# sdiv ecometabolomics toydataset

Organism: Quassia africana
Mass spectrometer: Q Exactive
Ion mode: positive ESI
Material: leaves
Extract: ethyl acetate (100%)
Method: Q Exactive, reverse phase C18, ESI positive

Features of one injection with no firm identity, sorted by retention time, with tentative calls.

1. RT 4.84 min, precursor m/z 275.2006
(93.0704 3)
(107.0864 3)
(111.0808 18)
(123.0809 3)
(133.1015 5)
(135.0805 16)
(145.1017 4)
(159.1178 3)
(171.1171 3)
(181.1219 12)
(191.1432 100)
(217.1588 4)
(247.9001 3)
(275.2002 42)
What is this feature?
Likely formula C18H26O2 ([M+H]+, ion C18H27O2+). Estimated probability 0.73.
Ranked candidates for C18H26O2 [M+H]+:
CC(=O)C=CC=C(C)C=CC12OC1(C)CCCC2(C)C, p=25%
CC(=O)CCC=C(C)C=CC1C(C)=CC(=O)CC1(C)C, p=3%
CC(=O)C=CCC(C)C=CC1=C(C)C(=O)CCC1(C)C (in silico), p=3%
not listed, p=69%
Peak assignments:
275.2002 C18H27O2+ precursor
191.1432 C13H19O+ (C5H8O lost)
145.1017 C11H13+
135.0805 C9H11O+
133.1015 C10H13+
111.0808 C7H11O+

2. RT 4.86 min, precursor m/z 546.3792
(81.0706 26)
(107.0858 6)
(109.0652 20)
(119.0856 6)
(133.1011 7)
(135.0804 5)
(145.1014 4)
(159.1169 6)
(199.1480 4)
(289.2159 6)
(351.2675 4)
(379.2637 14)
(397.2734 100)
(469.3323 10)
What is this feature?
Likely formula C32H48O6 ([M+NH4]+, ion C32H52NO6+).

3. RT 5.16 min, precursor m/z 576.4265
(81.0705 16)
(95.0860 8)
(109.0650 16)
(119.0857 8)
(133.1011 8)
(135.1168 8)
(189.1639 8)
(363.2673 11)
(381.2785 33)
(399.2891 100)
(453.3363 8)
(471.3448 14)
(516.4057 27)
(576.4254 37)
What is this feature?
Composition C34H58NO6+; not identified further.

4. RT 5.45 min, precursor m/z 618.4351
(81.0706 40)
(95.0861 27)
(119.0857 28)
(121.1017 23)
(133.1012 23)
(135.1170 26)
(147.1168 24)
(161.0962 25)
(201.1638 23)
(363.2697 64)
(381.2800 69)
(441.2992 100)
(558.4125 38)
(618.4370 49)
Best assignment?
No formula scored well. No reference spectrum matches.

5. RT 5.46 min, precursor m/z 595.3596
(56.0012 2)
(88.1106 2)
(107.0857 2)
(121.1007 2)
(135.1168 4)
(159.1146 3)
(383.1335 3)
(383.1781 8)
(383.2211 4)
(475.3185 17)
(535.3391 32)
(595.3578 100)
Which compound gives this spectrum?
Losses from the precursor: C2H4O2 to 535.3391. No formula scored well. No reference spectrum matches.

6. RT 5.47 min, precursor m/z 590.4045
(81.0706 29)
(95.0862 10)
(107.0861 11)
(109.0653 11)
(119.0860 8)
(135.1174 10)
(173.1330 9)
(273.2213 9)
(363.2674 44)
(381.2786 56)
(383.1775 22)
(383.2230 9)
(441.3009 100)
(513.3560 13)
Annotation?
No formula scored well. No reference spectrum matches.

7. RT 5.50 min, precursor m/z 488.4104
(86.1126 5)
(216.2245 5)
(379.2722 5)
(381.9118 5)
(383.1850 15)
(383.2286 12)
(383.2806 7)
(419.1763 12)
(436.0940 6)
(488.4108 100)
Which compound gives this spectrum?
Composition C31H54NO3+; not identified further. A better scan would help confirm this.

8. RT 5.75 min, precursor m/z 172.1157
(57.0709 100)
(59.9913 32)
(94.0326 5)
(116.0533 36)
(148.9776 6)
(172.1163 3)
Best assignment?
Likely formula C9H17NS ([M+H]+, ion C9H18NS+). A better scan would help confirm this. Estimated probability 0.91.
Ranked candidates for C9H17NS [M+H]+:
2-isothiocyanato-2,4,4-trimethylpentane, CC(C)(C)CC(C)(C)N=C=S, p=10%
CC(C)CCCCCN=C=S (in silico), p=5%
1-isothiocyanato-2,4,4-trimethylpentane, CC(CN=C=S)CC(C)(C)C, p=4%
not listed, p=81%
Peak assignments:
172.1163 C9H18NS+ precursor
116.0533 C5H10NS+ (C4H8 lost)
59.9913 CH2NS+
57.0709 C4H9+

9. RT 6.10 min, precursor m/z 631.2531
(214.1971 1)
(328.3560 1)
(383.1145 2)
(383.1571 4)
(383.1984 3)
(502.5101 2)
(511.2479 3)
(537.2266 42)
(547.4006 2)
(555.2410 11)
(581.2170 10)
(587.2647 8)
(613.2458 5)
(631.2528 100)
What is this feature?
Best ion formula, uncertain: C35H36N4NaO6+. Another ion of the same compound would help confirm this. Estimated probability 0.68.
Peak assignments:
631.2528 C35H36N4NaO6+ precursor
613.2458 C35H34N4NaO5+ (H2O lost)
587.2647 C34H36N4NaO4+ (CO2 lost)
555.2410 C35H31N4O3+ (H5NaO3 lost)
383.1571 C28H19N2+
383.1145 C22H15N4O3+

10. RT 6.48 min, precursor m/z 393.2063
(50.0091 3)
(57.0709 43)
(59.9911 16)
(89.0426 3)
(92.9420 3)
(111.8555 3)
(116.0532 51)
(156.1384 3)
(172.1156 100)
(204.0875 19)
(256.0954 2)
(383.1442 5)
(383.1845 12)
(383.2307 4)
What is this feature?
Likely formula C18H36N2OS3 ([M+H]+, ion C18H37N2OS3+). Estimated probability 0.87.
Ranked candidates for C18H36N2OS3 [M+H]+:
CCCCN(CCCC)C(=O)SSC(=S)N(CCCC)CCCC (in silico), p=16%
CCCCN(CCCC)C(=S)S(=O)C(=S)N(CCCC)CCCC (in silico), p=3%
not listed, p=81%
Peak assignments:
204.0875 C9H18NS2+
172.1156 C9H18NS+
116.0532 C5H10NS+
59.9911 CH2NS+
57.0709 C4H9+

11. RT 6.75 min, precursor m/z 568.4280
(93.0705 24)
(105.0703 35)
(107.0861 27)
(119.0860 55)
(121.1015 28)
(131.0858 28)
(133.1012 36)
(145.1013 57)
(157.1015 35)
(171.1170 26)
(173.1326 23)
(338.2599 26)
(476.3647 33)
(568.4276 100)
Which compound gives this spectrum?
No formula scored well. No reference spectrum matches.

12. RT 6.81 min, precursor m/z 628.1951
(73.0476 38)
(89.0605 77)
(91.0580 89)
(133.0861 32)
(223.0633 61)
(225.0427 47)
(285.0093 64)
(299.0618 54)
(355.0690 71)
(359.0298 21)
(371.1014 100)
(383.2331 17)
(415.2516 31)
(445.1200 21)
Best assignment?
No formula scored well. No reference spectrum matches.

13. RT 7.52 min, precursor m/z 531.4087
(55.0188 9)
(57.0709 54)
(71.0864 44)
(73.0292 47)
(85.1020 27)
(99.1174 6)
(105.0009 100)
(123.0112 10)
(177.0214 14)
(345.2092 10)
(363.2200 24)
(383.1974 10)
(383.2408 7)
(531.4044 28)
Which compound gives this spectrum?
Likely CCCCCCCCCCCCOC(=O)CCSCCC(=O)OCCCCCCC(O)CCCCC or a close isomer (C30H58O5S, [M+H]+). Estimated probability 0.84.
Ranked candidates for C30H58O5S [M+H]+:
Didodecyl 3,3'-sulphinylbispropionate, CCCCCCCCCCCCOC(=O)CC[S+]([O-])CCC(=O)OCCCCCCCCCCCC, p=30%
CCCCCCCCCCCCOC(=O)CCSCCC(=O)OCCCCCCC(O)CCCCC, p=5%
CCCCCCCCCCCCOC(=O)CCSCC(O)C(=O)OCCCCCCCCCCCC, p=4%
CC(C)CCCCCCCCCOC(=O)CC[S+]([O-])CCC(=O)OCCCCCCCCCC(C)C (in silico), p=3%
CCCCCCCCCCCCOC(=O)CCSCCC(=O)OCCCCCCCCCCCCO (in silico), p=3%
not listed, p=55%
Peak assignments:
531.4044 C30H59O5S+ precursor
363.2200 C18H35O5S+
345.2092 C18H33O4S+
177.0214 C6H9O4S+
123.0112 C3H7O3S+
105.0009 C3H5O2S+
99.1174 C7H15+
85.1020 C6H13+
73.0292 C3H5O2+
71.0864 C5H11+
57.0709 C4H9+
55.0188 C3H3O+

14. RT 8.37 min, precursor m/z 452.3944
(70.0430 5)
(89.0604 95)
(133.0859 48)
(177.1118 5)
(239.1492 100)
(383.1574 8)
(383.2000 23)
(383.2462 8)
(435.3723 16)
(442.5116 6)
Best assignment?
Likely CCCCCCCCCCCCCCOCCOCCOCCOCCOCCO or a close isomer (C24H50O6, [M+NH4]+). Estimated probability 0.73.
Ranked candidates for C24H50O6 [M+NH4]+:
CCCCCCCCCCCCCCOCCOCCOCCOCCOCCO, p=73%
not listed, p=27%
Peak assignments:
239.1492 C10H23O6+

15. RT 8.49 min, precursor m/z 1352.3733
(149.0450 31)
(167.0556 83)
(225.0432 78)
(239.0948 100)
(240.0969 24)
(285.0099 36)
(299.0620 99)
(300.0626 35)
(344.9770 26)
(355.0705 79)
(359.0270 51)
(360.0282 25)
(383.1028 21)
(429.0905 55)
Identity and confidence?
Likely siloxane background ion. Estimated probability 0.95.
